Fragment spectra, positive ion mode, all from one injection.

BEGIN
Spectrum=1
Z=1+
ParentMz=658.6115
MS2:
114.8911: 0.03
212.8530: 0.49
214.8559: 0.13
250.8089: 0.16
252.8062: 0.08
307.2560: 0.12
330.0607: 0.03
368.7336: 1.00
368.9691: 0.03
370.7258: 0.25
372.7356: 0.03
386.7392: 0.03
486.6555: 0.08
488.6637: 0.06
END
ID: Reads as inorganic or metal-containing ion. RT 1.7 min.

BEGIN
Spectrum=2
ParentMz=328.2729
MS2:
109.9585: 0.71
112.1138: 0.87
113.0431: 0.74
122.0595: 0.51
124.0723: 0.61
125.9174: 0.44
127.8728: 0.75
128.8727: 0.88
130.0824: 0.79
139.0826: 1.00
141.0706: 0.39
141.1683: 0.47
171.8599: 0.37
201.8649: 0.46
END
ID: No formula scored well. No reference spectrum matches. RT 1.4 min.

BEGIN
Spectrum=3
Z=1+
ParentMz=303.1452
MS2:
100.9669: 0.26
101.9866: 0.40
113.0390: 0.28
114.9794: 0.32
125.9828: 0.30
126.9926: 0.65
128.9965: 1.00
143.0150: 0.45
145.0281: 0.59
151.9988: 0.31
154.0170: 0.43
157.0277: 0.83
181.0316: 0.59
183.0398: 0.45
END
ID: By mass alone: 113.0390 C9H5+. No formula scored well. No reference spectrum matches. RT 1.4 min.

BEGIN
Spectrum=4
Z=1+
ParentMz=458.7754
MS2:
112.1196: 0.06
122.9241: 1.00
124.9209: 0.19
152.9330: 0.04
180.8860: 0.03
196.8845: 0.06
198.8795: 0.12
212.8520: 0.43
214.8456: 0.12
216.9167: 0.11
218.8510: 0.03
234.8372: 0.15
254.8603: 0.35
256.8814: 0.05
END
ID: Reads as inorganic or metal-containing ion. RT 1.5 min.

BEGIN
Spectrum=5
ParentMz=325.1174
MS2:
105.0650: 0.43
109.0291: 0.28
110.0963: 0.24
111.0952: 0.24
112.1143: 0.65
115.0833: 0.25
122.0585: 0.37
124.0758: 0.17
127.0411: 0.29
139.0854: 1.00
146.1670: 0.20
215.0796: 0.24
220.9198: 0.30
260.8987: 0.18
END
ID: By mass alone: 124.0758 C7H10NO+, 109.0291 C6H5O2+. No formula scored well. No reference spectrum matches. RT 1.5 min.

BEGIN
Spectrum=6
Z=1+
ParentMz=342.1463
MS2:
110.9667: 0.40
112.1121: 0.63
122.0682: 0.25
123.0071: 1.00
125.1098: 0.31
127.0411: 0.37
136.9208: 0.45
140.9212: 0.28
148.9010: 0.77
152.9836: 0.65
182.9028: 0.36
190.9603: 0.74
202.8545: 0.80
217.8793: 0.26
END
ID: By mass alone: 112.1121 C7H14N+. No formula scored well. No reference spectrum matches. RT 1.5 min.

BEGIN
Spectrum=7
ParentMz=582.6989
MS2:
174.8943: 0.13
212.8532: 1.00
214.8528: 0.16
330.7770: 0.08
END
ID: Reads as inorganic or metal-containing ion. RT 1.8 min.

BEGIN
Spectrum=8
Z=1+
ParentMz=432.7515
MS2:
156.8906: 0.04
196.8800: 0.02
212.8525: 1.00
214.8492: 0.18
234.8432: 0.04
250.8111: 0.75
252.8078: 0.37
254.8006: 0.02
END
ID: Reads as inorganic or metal-containing ion. RT 1.7 min.

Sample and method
Listed for the study as a whole: Human, Rat, Mouse, Monkey
MS platform: 6530 QTOF/MS
Material: liver microsomes
Time: 4 h
Study: sildenafil citrate in vitro metabolism data at human, rat, mouse, monkey, dog microsome
